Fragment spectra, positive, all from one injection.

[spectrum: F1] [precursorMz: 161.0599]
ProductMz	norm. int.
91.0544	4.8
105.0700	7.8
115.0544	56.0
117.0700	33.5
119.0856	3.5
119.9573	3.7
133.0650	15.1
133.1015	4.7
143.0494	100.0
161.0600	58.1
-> Ion C10H9O2+, likely [M+H]+ of C10H8O2; structure open. Confidence 0.88. It comes off at 559 s.
Peak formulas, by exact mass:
m/z 161.0600 C10H9O2+ precursor
m/z 143.0494 C10H7O+
m/z 133.0650 C9H9O+
m/z 117.0700 C9H9+
m/z 115.0544 C9H7+
m/z 105.0700 C8H9+
m/z 91.0544 C7H7+

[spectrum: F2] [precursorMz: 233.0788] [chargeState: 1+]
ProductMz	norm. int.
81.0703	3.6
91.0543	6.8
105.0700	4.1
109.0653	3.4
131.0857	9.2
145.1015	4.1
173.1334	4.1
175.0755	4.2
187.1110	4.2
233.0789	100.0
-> Ion formula probably C11H14NaO4+. Confidence 0.71. It comes off at 562 s.
Peak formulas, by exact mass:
m/z 233.0789 C11H14NaO4+ precursor
m/z 175.0755 C11H11O2+
m/z 131.0857 C10H11+
m/z 109.0653 C7H9O+
m/z 105.0700 C8H9+
m/z 91.0543 C7H7+
m/z 81.0703 C6H9+

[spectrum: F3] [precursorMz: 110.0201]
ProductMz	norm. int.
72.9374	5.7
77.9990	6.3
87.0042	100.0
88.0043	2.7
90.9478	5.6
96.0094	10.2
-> Likely magnesium adduct ion: MgC2H4N3O+. Confidence 0.92. It comes off at 564 s.

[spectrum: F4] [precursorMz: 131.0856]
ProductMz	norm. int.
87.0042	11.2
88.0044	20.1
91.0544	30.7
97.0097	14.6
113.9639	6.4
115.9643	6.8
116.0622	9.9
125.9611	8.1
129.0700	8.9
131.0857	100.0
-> Ion formula probably C10H11+. It comes off at 564 s.

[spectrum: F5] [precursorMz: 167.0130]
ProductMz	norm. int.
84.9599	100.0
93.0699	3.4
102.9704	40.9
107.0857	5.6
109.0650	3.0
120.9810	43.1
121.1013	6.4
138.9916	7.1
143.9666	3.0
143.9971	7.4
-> Likely inorganic or metal-containing ion. Confidence 0.80. It comes off at 565 s.

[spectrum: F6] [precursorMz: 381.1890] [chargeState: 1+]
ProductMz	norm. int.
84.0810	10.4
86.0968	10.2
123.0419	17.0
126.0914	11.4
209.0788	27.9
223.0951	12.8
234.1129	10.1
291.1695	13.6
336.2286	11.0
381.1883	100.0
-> By mass alone: 86.0968 C5H12N+, 84.0810 C5H10N+. Possible markers: 86.0968 (leucine or isoleucine immonium), 84.0810 (lysine or pipecolate immonium). It comes off at 565 s.

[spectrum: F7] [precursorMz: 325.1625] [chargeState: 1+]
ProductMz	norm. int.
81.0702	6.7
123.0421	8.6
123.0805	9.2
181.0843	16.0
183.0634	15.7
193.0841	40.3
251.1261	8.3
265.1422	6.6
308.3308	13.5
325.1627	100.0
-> Ion C15H26NaO6+, likely [M+Na]+ of C15H26O6; structure open. Confidence 0.82. It comes off at 565 s.
Peak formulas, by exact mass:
m/z 325.1627 C15H26NaO6+ precursor
m/z 265.1422 C13H22NaO4+
m/z 251.1261 C12H20NaO4+
m/z 193.0841 C9H14NaO3+
m/z 183.0634 C7H12NaO4+
m/z 181.0843 C8H14NaO3+
m/z 123.0805 C8H11O+
m/z 123.0421 C5H8NaO2+
m/z 81.0702 C6H9+

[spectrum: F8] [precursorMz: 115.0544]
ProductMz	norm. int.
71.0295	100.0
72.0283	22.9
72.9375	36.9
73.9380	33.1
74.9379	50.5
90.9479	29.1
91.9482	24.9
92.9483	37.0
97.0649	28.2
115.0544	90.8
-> Ion formula probably C9H7+. May be an in-source fragment. Much of the strong signal is not assigned to this ion. It comes off at 567 s.

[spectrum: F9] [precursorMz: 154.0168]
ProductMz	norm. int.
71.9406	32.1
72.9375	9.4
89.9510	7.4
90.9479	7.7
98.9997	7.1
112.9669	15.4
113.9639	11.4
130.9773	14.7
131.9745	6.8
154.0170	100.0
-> Ion formula probably C6H5ClN3+. It comes off at 568 s.

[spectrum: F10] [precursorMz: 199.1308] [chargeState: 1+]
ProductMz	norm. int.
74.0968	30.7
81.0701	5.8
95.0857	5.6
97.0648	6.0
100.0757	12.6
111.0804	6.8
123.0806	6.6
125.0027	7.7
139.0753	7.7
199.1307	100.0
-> By mass alone: 74.0968 C4H12N+. It comes off at 568 s.

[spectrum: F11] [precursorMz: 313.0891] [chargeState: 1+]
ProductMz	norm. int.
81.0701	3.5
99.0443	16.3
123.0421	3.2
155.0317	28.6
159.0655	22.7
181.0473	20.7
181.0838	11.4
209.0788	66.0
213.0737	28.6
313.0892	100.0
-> Ion C12H18NaO8+, likely [M+Na]+ of C12H18O8; structure open. Confidence 0.73. It comes off at 569 s.
Peak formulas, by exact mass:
m/z 313.0892 C12H18NaO8+ precursor
m/z 213.0737 C8H14NaO5+
m/z 209.0788 C9H14NaO4+
m/z 181.0838 C8H14NaO3+
m/z 181.0473 C7H10NaO4+
m/z 159.0655 C7H11O4+
m/z 155.0317 C5H8NaO4+
m/z 123.0421 C5H8NaO2+
m/z 99.0443 C5H7O2+
m/z 81.0701 C6H9+
Possible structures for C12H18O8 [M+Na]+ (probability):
COC(=O)CCC(=O)OCCOC(=O)CCC(=O)OC (10%)
2-(2-acetyloxypropanoyloxy)ethyl 2-acetyloxypropanoate, CC(=O)OC(C)C(=O)OCCOC(=O)C(C)OC(C)=O (5%)
something else (85%)

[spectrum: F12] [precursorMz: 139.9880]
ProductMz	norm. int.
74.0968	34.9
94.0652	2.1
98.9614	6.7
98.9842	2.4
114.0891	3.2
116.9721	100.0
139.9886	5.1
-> Likely inorganic or metal-containing ion. Confidence 0.80. It comes off at 571 s.

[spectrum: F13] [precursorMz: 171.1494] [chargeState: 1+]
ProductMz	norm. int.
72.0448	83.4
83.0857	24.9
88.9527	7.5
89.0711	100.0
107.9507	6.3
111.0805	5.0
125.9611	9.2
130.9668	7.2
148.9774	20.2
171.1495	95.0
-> [M+H]+ of C9H18N2O; best candidate, uncertain: 3-Cyclohexyl-1,1-dimethylurea, CN(C)C(=O)NC1CCCCC1. Confidence 0.55. It comes off at 571 s.
Peak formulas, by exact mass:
m/z 171.1495 C9H19N2O+ precursor
m/z 111.0805 C7H11O+
m/z 89.0711 C3H9N2O+
m/z 83.0857 C6H11+
m/z 72.0448 C3H6NO+
Possible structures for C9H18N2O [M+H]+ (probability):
3-Cyclohexyl-1,1-dimethylurea, CN(C)C(=O)NC1CCCCC1 (55%)
something else (45%)

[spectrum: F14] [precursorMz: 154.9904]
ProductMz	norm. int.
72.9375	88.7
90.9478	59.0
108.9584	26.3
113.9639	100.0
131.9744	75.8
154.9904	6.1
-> Likely inorganic or metal-containing ion. Confidence 0.80. It comes off at 572 s.

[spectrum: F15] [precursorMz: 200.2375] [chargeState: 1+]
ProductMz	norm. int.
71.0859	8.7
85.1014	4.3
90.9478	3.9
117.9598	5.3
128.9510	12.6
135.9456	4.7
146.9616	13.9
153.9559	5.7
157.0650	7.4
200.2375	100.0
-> The ion is C13H30N+. It comes off at 573 s.

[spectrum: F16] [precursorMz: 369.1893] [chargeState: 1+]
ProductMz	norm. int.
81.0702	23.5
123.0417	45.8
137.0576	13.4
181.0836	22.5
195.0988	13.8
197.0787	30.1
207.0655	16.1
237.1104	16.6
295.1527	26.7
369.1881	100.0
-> By mass alone: 81.0702 C6H9+. It comes off at 574 s.

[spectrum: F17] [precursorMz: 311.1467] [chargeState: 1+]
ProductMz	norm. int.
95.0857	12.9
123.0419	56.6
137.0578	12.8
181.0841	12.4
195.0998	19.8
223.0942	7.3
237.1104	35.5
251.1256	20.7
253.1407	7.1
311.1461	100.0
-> Ion C14H24NaO6+, likely [M+Na]+ of C14H24O6; structure open. Confidence 0.76. It comes off at 574 s.
Peak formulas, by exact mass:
m/z 311.1461 C14H24NaO6+ precursor
m/z 253.1407 C12H22NaO4+
m/z 251.1256 C12H20NaO4+
m/z 237.1104 C11H18NaO4+
m/z 223.0942 C10H16NaO4+
m/z 195.0998 C9H16NaO3+
m/z 181.0841 C8H14NaO3+
m/z 137.0578 C6H10NaO2+
m/z 123.0419 C5H8NaO2+
m/z 95.0857 C7H11+

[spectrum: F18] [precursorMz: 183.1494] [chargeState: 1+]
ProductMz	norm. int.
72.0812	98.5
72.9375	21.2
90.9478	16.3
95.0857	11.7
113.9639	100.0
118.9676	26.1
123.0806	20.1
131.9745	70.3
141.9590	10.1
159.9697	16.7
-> Ion C10H19N2O+, likely [M+H]+ of C10H18N2O; structure open. Much of the strong signal is not assigned to this ion. It comes off at 575 s.

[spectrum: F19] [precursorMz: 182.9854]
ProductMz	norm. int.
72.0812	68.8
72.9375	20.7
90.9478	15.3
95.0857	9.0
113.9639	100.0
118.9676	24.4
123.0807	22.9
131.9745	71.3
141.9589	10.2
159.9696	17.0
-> Likely inorganic or metal-containing ion. Confidence 0.80. It comes off at 575 s.

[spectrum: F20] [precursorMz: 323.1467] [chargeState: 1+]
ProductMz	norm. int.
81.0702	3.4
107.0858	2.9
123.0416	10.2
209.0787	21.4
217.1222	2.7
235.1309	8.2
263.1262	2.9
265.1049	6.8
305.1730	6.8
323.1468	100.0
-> Ion formula probably C15H24NaO6+. Confidence 0.81. It comes off at 576 s.
Peak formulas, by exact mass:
m/z 323.1468 C15H24NaO6+ precursor
m/z 265.1049 C12H18NaO5+
m/z 263.1262 C13H20NaO4+
m/z 235.1309 C12H20NaO3+
m/z 217.1222 C14H17O2+
m/z 209.0787 C9H14NaO4+
m/z 123.0416 C5H8NaO2+
m/z 107.0858 C8H11+
m/z 81.0702 C6H9+

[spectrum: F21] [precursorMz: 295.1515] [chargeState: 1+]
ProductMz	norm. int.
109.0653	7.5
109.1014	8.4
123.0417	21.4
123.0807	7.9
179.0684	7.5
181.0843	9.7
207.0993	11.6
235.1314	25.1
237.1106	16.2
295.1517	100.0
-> Ion formula probably C14H24NaO5+. Confidence 0.73. It comes off at 576 s.
Peak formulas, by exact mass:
m/z 295.1517 C14H24NaO5+ precursor
m/z 237.1106 C11H18NaO4+
m/z 235.1314 C12H20NaO3+
m/z 207.0993 C10H16NaO3+
m/z 181.0843 C8H14NaO3+
m/z 179.0684 C8H12NaO3+
m/z 123.0807 C8H11O+
m/z 123.0417 C5H8NaO2+
m/z 109.1014 C8H13+
m/z 109.0653 C7H9O+

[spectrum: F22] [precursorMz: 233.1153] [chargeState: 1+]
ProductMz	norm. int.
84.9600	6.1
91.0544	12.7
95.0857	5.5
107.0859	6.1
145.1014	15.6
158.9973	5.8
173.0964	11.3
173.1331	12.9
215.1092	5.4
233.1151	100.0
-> Ion formula probably C12H18NaO3+. Confidence 0.56. It comes off at 577 s.
Peak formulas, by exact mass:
m/z 233.1151 C12H18NaO3+ precursor
m/z 173.0964 C12H13O+
m/z 145.1014 C11H13+
m/z 107.0859 C8H11+
m/z 95.0857 C7H11+
m/z 91.0544 C7H7+

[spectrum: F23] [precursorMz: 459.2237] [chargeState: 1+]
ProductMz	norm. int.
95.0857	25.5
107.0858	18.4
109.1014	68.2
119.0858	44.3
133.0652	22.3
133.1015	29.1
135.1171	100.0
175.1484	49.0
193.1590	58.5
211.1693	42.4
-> Tentatively CC1=CC(=O)CC(C)(C)C1CCC(C)OC1OC(COC(=O)CC(=O)O)C(O)C(O)C1O or a related isomer (C22H34O10, [M+H]+). Confidence 0.52. It comes off at 578 s.
Peak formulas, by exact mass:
m/z 211.1693 C13H23O2+
m/z 193.1590 C13H21O+
m/z 175.1484 C13H19+
m/z 135.1171 C10H15+
m/z 133.1015 C10H13+
m/z 133.0652 C9H9O+
m/z 119.0858 C9H11+
m/z 109.1014 C8H13+
m/z 107.0858 C8H11+
m/z 95.0857 C7H11+
Possible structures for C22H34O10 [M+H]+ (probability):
CC1=CC(=O)CC(C)(C)C1CCC(C)OC1OC(COC(=O)CC(=O)O)C(O)C(O)C1O (50%)
something else (50%)

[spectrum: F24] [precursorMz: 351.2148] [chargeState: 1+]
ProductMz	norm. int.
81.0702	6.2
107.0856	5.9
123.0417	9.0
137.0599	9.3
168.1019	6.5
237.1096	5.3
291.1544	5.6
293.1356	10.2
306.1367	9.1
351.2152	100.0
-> By mass alone: 107.0856 C8H11+, 81.0702 C6H9+. It comes off at 584 s.

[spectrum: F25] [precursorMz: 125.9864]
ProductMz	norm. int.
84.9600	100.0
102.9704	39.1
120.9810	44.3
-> Likely calcium adduct ion: CaC3H4NO2+. Confidence 0.65. It comes off at 585 s.

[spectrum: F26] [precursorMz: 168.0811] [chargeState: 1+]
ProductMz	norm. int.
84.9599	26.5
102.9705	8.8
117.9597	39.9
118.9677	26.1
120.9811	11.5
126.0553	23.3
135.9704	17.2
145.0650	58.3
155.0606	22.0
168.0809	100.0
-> Not annotated. It comes off at 589 s.

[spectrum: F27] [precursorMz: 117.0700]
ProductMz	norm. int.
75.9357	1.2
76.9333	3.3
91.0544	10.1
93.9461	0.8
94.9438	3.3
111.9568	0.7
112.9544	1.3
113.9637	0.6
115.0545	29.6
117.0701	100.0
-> The ion is C9H9+. It comes off at 589 s.

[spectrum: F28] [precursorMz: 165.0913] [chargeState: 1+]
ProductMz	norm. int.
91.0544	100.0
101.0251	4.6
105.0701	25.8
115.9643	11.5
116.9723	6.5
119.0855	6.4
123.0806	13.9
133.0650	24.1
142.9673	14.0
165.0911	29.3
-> Ion C10H13O2+, likely [M+H]+ of C10H12O2; structure open. Confidence 0.73. It comes off at 590 s.
Peak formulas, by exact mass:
m/z 165.0911 C10H13O2+ precursor
m/z 133.0650 C9H9O+
m/z 123.0806 C8H11O+
m/z 119.0855 C9H11+
m/z 105.0701 C8H9+
m/z 91.0544 C7H7+
Possible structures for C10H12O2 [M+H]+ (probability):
Methyl 3-phenylpropionate, COC(=O)CCc1ccccc1 (27%)
something else (73%)

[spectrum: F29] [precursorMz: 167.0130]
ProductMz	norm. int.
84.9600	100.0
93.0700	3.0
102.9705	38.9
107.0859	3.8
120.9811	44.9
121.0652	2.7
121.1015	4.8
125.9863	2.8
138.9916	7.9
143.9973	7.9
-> Likely inorganic or metal-containing ion. Confidence 0.80. It comes off at 593 s.

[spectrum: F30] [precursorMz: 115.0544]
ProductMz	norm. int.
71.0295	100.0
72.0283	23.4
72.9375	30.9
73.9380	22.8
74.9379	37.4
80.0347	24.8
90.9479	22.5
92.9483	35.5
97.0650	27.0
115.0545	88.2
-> Not annotated. It comes off at 593 s.

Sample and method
Study organism: Solanum lycopersicum
Acquired on: Q Exactive
Preparation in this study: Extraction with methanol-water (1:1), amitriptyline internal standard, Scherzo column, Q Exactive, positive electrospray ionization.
Run details: method: Scherzo column, positive ESI, Q Exactive; extract: methanol-water (1:1); material: soil
Project: Tomato Endophyte Positive Mode
